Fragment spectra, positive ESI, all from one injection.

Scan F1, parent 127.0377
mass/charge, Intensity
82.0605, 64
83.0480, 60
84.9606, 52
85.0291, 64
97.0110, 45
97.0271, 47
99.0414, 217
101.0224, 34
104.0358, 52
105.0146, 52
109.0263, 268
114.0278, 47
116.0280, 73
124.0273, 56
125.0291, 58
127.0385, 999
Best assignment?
Ion formula probably C6H7O3+. This scan alone may not settle the call. Retention 423 s.

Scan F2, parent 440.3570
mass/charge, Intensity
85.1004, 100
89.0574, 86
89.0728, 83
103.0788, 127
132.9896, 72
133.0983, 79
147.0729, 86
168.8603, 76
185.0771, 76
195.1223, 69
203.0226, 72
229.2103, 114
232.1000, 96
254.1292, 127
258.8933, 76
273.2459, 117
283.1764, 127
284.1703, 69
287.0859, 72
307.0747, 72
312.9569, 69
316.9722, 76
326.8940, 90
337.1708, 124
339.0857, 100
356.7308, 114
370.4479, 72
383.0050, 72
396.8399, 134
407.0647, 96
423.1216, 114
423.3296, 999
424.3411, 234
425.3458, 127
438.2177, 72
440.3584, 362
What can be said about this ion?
Neutral losses: NH3 to 423.3296. Fragments with one fitting formula: 85.1004 C6H13+. Retention 414 s.

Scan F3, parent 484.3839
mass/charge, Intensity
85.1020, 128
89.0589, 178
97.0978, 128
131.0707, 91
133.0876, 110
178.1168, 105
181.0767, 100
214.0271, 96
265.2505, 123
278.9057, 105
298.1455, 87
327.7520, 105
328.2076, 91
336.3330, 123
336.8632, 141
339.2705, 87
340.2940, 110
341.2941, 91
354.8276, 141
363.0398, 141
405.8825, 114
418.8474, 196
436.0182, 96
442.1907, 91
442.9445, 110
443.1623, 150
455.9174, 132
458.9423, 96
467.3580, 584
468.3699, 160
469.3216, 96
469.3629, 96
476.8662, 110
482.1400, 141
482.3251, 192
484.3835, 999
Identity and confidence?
Neutral losses: NH3 to 467.3580. Fragments with one fitting formula: 89.0589 C4H9O2+, 85.1020 C6H13+. Commonly read as 89.0589 (polyethylene glycol unit), though other structures fit. Retention 415 s.

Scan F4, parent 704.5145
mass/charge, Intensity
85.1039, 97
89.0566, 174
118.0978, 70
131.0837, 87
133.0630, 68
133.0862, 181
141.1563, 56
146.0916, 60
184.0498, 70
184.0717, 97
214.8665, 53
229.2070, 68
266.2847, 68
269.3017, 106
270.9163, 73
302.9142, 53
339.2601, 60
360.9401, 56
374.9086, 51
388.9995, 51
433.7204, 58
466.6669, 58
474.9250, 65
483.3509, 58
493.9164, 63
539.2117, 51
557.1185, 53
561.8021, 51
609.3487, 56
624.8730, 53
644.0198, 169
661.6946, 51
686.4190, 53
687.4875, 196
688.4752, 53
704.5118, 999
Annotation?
Neutral losses: NH3 to 687.4875. Fragments with one fitting formula: 118.0978 C4H12N3O+. Retention 424 s.

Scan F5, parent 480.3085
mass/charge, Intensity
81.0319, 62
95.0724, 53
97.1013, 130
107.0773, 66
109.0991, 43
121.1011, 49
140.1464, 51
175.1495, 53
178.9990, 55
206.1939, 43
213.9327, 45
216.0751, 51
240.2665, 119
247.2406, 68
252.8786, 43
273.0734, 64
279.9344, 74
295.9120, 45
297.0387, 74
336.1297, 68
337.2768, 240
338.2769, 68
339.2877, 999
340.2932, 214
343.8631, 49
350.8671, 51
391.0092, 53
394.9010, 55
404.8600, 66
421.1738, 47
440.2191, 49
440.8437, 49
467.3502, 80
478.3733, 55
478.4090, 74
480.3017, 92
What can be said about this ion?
Fragments: 339.2877 C21H39O3+, 97.1013 C7H13+. Probably LPE 18:1, C23H46NO7P, as [M+H]+. Retention 421 s.

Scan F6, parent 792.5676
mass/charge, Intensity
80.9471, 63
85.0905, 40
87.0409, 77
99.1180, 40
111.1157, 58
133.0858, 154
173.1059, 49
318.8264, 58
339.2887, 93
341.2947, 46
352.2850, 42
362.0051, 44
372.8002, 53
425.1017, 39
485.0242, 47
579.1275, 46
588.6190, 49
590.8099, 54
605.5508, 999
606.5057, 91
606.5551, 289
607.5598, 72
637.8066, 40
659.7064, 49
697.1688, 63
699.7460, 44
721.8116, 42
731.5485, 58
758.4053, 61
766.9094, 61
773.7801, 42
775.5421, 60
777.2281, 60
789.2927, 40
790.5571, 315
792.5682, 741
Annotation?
Ion formula probably C42H83NO10P+. This scan alone may not settle the call. Retention 429 s.

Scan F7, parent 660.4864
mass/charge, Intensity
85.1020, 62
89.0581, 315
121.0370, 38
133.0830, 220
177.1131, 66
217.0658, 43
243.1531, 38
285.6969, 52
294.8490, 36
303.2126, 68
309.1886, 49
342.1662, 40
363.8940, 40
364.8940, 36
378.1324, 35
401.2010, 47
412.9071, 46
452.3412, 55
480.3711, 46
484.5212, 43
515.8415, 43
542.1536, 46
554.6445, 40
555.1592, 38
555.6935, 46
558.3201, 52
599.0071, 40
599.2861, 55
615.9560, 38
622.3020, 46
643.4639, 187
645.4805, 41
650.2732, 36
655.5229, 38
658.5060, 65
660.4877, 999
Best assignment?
Fragments: 643.4639 C32H67O12+, 303.2126 C23H27+, 177.1131 C8H17O4+, 89.0581 C4H9O2+. Ion formula probably C32H70NO12+. Retention 426 s.

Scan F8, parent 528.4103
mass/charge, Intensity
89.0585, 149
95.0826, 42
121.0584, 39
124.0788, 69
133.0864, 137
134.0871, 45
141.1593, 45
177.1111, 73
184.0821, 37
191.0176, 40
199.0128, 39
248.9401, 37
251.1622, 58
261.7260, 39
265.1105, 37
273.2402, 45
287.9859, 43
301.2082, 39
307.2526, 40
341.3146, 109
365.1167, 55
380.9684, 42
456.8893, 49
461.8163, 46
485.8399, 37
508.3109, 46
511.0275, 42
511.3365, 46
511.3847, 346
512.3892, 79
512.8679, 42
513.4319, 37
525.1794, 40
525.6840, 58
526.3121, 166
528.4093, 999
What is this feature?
Fragment formulas: 511.3847 C26H55O9+, 89.0585 C4H9O2+. [M+NH4]+ of C26H54O9; a weak lead is CCCCCCCCCCOCCOCCOCCOCCOCCOCCOCCOCCO or something close to it. Retention 417 s.

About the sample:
Species: Homo sapiens
Instrument: maXis
Sample metadata: a blank or control run
Clinical group: cystic fibrosis
Method: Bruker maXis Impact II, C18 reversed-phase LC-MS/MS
Extract: ethyl acetate and methanol
Material: sputum
Study: Longitudinal CF Sputum Samples
Repository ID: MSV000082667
